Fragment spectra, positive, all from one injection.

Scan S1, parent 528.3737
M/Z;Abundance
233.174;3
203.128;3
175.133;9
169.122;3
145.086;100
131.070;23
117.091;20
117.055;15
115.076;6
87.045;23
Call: Ion C25H54NO10+, likely [M+NH4]+ of C25H50O10; structure open. Retention 535 s.
Annotated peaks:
- m/z 87.045 C4H7O2+
- m/z 115.076 C6H11O2+
- m/z 117.055 C5H9O3+
- m/z 117.091 C6H13O2+
- m/z 131.070 C6H11O3+
- m/z 145.086 C7H13O3+
- m/z 175.133 C9H19O3+

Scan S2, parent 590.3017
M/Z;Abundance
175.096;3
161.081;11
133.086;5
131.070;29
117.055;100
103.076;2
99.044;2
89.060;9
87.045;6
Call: Candidate ion formulas, none certain: C24H48NO15+ (93% of fragment height). The first would be C24H44O15 as [M+NH4]+. Assuming C24H48NO15+: fragments: 161.081 C7H13O4+, 133.086 C6H13O3+, 131.070 C6H11O3+, 117.055 C5H9O3+, 89.060 C4H9O2+, 87.045 C4H7O2+. Retention 370 s.

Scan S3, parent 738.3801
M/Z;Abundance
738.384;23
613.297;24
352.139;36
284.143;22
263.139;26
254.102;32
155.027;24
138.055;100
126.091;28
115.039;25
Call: Small ions: 138.055 C7H8NO2+, 126.091 C7H12NO+, 115.039 C5H7O3+. Retention 521 s.

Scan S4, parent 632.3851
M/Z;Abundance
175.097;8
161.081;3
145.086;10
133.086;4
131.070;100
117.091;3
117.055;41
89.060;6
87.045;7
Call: Candidate ion formulas, none certain: C28H58NO14+ (87% of fragment height). The first would be C28H54O14 as [M+NH4]+. Assuming C28H58NO14+: fragment formulas: 175.097 C8H15O4+, 145.086 C7H13O3+, 133.086 C6H13O3+, 131.070 C6H11O3+, 117.055 C5H9O3+, 89.060 C4H9O2+, 87.045 C4H7O2+. Retention 468 s.

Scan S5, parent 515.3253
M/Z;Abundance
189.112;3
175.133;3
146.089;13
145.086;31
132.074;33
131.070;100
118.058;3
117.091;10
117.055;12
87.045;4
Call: Ion C23H48NO11+, likely [M+NH4]+ of C23H44O11; structure open. What was isolated is the M+1 isotope of that ion. Retention 511 s.

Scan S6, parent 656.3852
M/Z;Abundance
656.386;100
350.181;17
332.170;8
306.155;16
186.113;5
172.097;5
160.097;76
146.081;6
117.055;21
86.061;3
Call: Candidate ion formulas, none certain: C30H58NO14+ (77% of fragment height). Assuming C30H58NO14+: fragments: 350.181 C15H28NO8+, 332.170 C15H26NO7+, 306.155 C13H24NO7+, 186.113 C9H16NO3+, 172.097 C8H14NO3+, 160.097 C7H14NO3+, 117.055 C5H9O3+. Retention 410 s.

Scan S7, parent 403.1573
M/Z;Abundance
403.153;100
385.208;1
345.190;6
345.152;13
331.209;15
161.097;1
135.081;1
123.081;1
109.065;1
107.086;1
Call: Small ions: 135.081 C9H11O+, 123.081 C8H11O+, 109.065 C7H9O+, 107.086 C8H11+. Retention 408 s.

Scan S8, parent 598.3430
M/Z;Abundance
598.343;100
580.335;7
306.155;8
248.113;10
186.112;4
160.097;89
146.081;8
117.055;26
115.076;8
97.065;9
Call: Best ion formula, uncertain: C27H52NO13+. Another ion of the same compound would help confirm this. Retention 365 s.
Annotated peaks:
- m/z 97.065 C6H9O+
- m/z 115.076 C6H11O2+
- m/z 117.055 C5H9O3+
- m/z 146.081 C6H12NO3+
- m/z 160.097 C7H14NO3+
- m/z 186.112 C9H16NO3+
- m/z 248.113 C10H18NO6+
- m/z 306.155 C13H24NO7+
- m/z 598.343 precursor

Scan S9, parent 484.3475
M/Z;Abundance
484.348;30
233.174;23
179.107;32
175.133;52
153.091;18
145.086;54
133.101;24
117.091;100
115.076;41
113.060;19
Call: Candidate ion formulas, none certain: C23H50NO9+ (93% of fragment height). The first would be C23H46O9 as [M+NH4]+. Assuming C23H50NO9+: fragment formulas: 233.174 C12H25O4+, 179.107 C11H15O2+, 175.133 C9H19O3+, 153.091 C9H13O2+, 145.086 C7H13O3+, 133.101 C10H13+, 117.091 C6H13O2+, 115.076 C6H11O2+, 113.060 C6H9O2+. Retention 584 s.

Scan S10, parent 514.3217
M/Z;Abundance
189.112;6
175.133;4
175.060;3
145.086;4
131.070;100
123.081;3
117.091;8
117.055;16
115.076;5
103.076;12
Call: Ion C23H48NO11+, likely [M+NH4]+ of C23H44O11; structure open. Retention 453 s.
Annotated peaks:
- m/z 103.076 C5H11O2+
- m/z 115.076 C6H11O2+
- m/z 117.055 C5H9O3+
- m/z 117.091 C6H13O2+
- m/z 131.070 C6H11O3+
- m/z 145.086 C7H13O3+
- m/z 175.133 C9H19O3+
- m/z 189.112 C9H17O4+

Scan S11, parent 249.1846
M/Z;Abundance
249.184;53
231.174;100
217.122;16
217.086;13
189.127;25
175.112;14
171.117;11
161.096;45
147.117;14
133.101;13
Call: Ion C16H25O2+, likely [M+H]+ of C16H24O2; structure open. Retention 538 s.
Annotated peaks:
- m/z 133.101 C10H13+
- m/z 147.117 C11H15+
- m/z 161.096 C11H13O+ loss of C5H12O
- m/z 171.117 C13H15+ loss of C3H10O2
- m/z 175.112 C12H15O+ loss of C4H10O
- m/z 189.127 C13H17O+ loss of C3H8O
- m/z 231.174 C16H23O+ loss of H2O
- m/z 249.184 precursor

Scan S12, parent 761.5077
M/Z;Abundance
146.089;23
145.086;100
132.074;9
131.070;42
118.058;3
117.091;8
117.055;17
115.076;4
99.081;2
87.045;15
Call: Ion C36H74NO15+, likely [M+NH4]+ of C36H70O15; structure open. What was isolated is the M+1 isotope of that ion. Retention 619 s.

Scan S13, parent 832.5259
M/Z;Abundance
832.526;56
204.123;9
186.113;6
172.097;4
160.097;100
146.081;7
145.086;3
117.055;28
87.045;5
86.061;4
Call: Small ions: 160.097 C7H14NO3+, 146.081 C6H12NO3+, 117.055 C5H9O3+. Retention 475 s.

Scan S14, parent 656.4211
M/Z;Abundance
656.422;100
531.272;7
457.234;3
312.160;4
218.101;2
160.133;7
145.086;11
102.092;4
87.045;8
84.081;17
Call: Small ions: 160.133 C8H18NO2+, 145.086 C7H13O3+, 102.092 C5H12NO+. Retention 456 s.

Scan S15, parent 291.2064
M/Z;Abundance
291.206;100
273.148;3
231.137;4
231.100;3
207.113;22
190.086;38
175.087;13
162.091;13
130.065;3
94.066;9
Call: Ion C17H27N2O2+, likely [M+H]+ of C17H26N2O2; structure open. Retention 417 s.
Annotated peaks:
- m/z 94.066 C6H8N+
- m/z 130.065 C9H8N+
- m/z 162.091 C10H12NO+
- m/z 175.087 C10H11N2O+
- m/z 190.086 C11H12NO2+
- m/z 207.113 C11H15N2O2+ loss of C6H12
- m/z 231.137 C15H19O2+ loss of C2H8N2
- m/z 291.206 precursor

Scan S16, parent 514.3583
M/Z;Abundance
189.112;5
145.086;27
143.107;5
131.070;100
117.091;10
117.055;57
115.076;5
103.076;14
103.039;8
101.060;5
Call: Ion C24H52NO10+, likely [M+NH4]+ of C24H48O10; structure open. Class: Organooxygen compounds. Retention 477 s.
Annotated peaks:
- m/z 101.060 C5H9O2+
- m/z 103.039 C4H7O3+
- m/z 103.076 C5H11O2+
- m/z 115.076 C6H11O2+
- m/z 117.055 C5H9O3+
- m/z 117.091 C6H13O2+
- m/z 131.070 C6H11O3+
- m/z 143.107 C8H15O2+
- m/z 145.086 C7H13O3+
- m/z 189.112 C9H17O4+
Possible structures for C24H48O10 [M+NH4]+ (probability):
- 0.13 CC(O)COC(C)COC(C)COC(C)COC(C)COC(C)COC(C)COC(C)C(=O)O (in silico)
- 0.10 CC(O)COC(C)COC(C)COC(C)COC(C)COC(C)COC(C)COCCC(=O)O
- 0.04 CC(O)COC(C)COC(C)COC(C)C(=O)OC(C)COC(C)COC(C)COC(C)CO
- 0.73 something else

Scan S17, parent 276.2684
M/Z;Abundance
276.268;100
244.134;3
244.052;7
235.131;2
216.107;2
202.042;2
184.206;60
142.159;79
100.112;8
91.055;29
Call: [M]+ of C19H34N; best candidate, uncertain: Benzyl-tributylammonium, CCCC[N+](CCCC)(CCCC)Cc1ccccc1. Class: Benzene and substituted derivatives. Retention 507 s.
Annotated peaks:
- m/z 91.055 C7H7+
- m/z 100.112 C6H14N+
- m/z 142.159 C9H20N+
- m/z 184.206 C12H26N+ loss of C7H8
- m/z 276.268 precursor
Possible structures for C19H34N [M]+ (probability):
- 0.59 Benzyl-tributylammonium, CCCC[N+](CCCC)(CCCC)Cc1ccccc1
- 0.41 something else

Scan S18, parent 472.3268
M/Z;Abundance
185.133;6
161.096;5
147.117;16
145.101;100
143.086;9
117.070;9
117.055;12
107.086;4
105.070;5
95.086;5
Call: Best ion formula, uncertain: C25H46NO7+. Retention 624 s.
Annotated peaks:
- m/z 95.086 C7H11+
- m/z 105.070 C8H9+
- m/z 107.086 C8H11+
- m/z 117.055 C5H9O3+
- m/z 117.070 C9H9+
- m/z 143.086 C11H11+
- m/z 145.101 C11H13+
- m/z 147.117 C11H15+
- m/z 161.096 C11H13O+
- m/z 185.133 C14H17+

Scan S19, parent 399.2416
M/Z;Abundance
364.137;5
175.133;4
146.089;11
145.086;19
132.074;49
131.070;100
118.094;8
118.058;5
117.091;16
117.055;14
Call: Ion C17H36NO9+, likely [M+NH4]+ of C17H32O9; structure open. Class: Carboxylic acids and derivatives. What was isolated is the M+1 isotope of that ion. Retention 421 s.

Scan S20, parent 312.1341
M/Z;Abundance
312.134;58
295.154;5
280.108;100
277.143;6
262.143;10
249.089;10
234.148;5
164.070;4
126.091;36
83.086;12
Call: Ion C17H18N3O3+, likely [M+H]+ of C17H17N3O3; structure open. Retention 405 s.
Annotated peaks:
- m/z 83.086 C6H11+
- m/z 126.091 C7H12NO+
- m/z 164.070 C9H10NO2+
- m/z 280.108 C16H14N3O2+ loss of CH4O
- m/z 312.134 precursor

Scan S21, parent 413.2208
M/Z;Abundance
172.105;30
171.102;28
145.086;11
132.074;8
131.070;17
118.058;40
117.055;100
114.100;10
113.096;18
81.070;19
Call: Ion C17H34NO10+, likely [M+NH4]+ of C17H30O10; structure open. What was isolated is the M+1 isotope of that ion. Retention 484 s.

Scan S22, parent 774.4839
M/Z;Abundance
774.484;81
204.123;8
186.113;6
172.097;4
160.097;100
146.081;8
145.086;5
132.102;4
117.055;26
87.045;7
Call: Small ions: 160.097 C7H14NO3+, 146.081 C6H12NO3+, 145.086 C7H13O3+, 117.055 C5H9O3+. Retention 455 s.

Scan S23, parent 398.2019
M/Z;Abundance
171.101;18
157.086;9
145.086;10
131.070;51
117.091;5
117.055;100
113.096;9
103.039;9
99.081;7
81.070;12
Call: Candidate ion formulas, none certain: C16H32NO10+ (84% of fragment height). The first would be C16H28O10 as [M+NH4]+. Assuming C16H32NO10+: fragments: 171.101 C9H15O3+, 157.086 C8H13O3+, 145.086 C7H13O3+, 131.070 C6H11O3+, 117.091 C6H13O2+, 117.055 C5H9O3+, 113.096 C7H13O+, 103.039 C4H7O3+, 99.081 C6H11O+, 81.070 C6H9+. Retention 405 s.

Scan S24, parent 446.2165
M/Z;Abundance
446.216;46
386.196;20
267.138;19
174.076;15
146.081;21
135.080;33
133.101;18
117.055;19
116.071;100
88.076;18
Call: Ion C24H32NO7+, likely [M+H]+ of C24H31NO7; structure open. Retention 537 s.
Annotated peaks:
- m/z 88.076 C4H10NO+
- m/z 116.071 C5H10NO2+
- m/z 117.055 C5H9O3+
- m/z 133.101 C10H13+
- m/z 135.080 C9H11O+
- m/z 146.081 C6H12NO3+
- m/z 174.076 C7H12NO4+
- m/z 267.138 C18H19O2+
- m/z 386.196 C22H28NO5+ loss of C2H4O2
- m/z 446.216 precursor
Possible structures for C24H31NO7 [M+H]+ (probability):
- 0.10 COC(=O)CN(CC(=O)OC)CC(O)COc1ccc(C(C)(C)c2ccc(O)cc2)cc1 (in silico)
- 0.90 something else

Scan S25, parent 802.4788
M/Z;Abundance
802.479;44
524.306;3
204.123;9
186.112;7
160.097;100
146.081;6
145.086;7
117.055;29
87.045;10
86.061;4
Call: Small ions: 160.097 C7H14NO3+, 146.081 C6H12NO3+, 145.086 C7H13O3+, 117.055 C5H9O3+. Retention 495 s.

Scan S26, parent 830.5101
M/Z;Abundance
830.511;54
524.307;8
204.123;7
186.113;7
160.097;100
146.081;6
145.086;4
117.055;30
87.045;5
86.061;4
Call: Small ions: 160.097 C7H14NO3+, 146.081 C6H12NO3+, 117.055 C5H9O3+. Retention 494 s.

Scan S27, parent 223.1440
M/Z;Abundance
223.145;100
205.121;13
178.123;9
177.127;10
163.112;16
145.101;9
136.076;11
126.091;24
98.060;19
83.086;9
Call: Ion formula C12H19N2O2+; adduct and structure open. This scan alone may not settle the call. Retention 373 s.
Annotated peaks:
- m/z 83.086 C6H11+
- m/z 98.060 C5H8NO+
- m/z 126.091 C7H12NO+ loss of C5H7NO
- m/z 136.076 C8H10NO+ loss of C4H9NO
- m/z 145.101 C11H13+ loss of CH6N2O2
- m/z 163.112 C11H15O+ loss of CH4N2O
- m/z 178.123 C11H16NO+ loss of CH3NO
- m/z 223.145 precursor

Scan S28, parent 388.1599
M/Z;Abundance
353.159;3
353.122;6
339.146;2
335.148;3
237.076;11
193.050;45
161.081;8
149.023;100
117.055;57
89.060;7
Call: Ion C17H26NO9+, likely [M+NH4]+ of C17H22O9; structure open. Class: Benzene and substituted derivatives. Retention 368 s.
Annotated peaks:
- m/z 89.060 C4H9O2+
- m/z 117.055 C5H9O3+
- m/z 149.023 C8H5O3+
- m/z 161.081 C7H13O4+
- m/z 193.050 C10H9O4+
- m/z 237.076 C12H13O5+
- m/z 353.122 C17H21O8+ loss of H2O + NH3

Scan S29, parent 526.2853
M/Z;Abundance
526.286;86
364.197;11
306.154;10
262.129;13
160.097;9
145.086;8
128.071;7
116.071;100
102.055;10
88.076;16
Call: Candidate ion formulas, none certain: C23H44NO12+ (81% of fragment height). Assuming C23H44NO12+: assigned ions: 364.197 C16H30NO8+, 306.154 C13H24NO7+, 262.129 C11H20NO6+, 160.097 C7H14NO3+, 145.086 C7H13O3+. Retention 365 s.

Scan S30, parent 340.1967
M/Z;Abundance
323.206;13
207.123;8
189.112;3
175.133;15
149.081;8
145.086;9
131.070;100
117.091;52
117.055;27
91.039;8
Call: Ion C14H30NO8+, likely [M+NH4]+ of C14H26O8; structure open. This scan alone may not settle the call. Retention 369 s.
Annotated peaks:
- m/z 91.039 C3H7O3+
- m/z 117.055 C5H9O3+
- m/z 117.091 C6H13O2+
- m/z 131.070 C6H11O3+
- m/z 145.086 C7H13O3+
- m/z 149.081 C6H13O4+
- m/z 175.133 C9H19O3+
- m/z 207.123 C9H19O5+

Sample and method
Source given for the study: environmental samples
Acquired on: Q Exactive
Preparation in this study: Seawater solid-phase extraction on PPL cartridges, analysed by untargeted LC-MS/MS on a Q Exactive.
Material: coastal sea water DOM
Extract: PPL solid-phase extraction
Project: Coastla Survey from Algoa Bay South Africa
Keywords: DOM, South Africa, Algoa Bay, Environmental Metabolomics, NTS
